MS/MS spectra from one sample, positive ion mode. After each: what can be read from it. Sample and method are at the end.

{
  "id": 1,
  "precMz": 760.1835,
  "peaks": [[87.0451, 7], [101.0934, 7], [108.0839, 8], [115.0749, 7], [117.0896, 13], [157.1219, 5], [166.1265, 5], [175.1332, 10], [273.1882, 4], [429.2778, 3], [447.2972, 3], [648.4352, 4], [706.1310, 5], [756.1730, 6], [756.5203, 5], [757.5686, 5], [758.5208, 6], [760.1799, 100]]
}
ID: By mass alone: 157.1219 C9H17O2+, 115.0749 C6H11O2+. Formula: undetermined. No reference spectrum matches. Observed at 9.4 min.

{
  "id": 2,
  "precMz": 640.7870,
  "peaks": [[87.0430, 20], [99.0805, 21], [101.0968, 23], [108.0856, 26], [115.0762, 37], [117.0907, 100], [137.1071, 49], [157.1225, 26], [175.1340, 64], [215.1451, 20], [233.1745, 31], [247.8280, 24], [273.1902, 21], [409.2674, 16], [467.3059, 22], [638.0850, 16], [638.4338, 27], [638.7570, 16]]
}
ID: By mass alone: 157.1225 C9H17O2+, 137.1071 C8H13N2+, 117.0907 C6H13O2+, 99.0805 C6H11O+. Formula: undetermined. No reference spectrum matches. Observed at 9.3 min.

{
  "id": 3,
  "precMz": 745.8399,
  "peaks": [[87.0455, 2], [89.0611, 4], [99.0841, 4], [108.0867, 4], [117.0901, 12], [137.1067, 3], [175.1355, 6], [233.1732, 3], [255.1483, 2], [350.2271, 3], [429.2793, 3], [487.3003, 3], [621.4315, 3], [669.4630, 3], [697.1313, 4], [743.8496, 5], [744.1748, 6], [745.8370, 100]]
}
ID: By mass alone: 137.1067 C8H13N2+. Formula: undetermined. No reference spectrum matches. Observed at 9.4 min.

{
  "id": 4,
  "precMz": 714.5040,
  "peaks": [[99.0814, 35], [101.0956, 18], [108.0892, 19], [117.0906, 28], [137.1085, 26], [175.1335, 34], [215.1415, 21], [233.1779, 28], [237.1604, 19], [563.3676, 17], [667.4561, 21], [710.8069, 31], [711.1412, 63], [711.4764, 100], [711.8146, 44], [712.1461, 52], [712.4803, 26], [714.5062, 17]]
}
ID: By mass alone: 117.0906 C6H13O2+. Formula: undetermined. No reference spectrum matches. Observed at 9.6 min.

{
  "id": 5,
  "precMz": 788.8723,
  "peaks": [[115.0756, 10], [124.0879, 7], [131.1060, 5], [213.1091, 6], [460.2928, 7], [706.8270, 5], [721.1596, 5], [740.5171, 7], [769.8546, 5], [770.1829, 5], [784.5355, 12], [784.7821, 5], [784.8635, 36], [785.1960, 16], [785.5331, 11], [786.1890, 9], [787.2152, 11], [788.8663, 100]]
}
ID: By mass alone: 115.0756 C6H11O2+. Formula: undetermined. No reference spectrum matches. Observed at 10.1 min.

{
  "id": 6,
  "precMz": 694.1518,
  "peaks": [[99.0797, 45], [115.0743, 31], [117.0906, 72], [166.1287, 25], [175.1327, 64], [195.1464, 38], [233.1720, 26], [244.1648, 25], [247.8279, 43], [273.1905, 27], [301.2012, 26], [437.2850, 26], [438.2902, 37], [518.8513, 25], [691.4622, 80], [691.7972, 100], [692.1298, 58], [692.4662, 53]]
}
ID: By mass alone: 117.0906 C6H13O2+. Formula: undetermined. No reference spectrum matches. Observed at 9.6 min.

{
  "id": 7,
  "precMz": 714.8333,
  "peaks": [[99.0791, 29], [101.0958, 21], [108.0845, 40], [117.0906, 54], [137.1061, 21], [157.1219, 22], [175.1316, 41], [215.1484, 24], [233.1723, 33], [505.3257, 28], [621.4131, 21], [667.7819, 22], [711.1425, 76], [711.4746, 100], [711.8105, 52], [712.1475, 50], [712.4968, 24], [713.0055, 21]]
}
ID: By mass alone: 157.1219 C9H17O2+, 117.0906 C6H13O2+, 101.0958 C6H13O+. Formula: undetermined. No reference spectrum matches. Observed at 9.6 min.

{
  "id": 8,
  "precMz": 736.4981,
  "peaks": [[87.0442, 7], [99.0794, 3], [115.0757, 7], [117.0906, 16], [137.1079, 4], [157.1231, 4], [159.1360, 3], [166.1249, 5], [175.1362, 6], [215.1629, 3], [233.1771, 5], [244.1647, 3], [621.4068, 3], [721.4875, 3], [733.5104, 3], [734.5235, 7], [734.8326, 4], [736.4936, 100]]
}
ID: By mass alone: 117.0906 C6H13O2+, 115.0757 C6H11O2+, 87.0442 C4H7O2+. Formula: undetermined. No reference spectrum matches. Observed at 9.0 min.

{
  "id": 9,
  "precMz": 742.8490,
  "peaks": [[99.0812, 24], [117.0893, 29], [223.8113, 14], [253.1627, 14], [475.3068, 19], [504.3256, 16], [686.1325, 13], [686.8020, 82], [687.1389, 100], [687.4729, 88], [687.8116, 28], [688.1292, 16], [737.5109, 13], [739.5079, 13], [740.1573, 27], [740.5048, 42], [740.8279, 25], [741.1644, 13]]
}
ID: Formula: undetermined. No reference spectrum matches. Observed at 9.7 min.
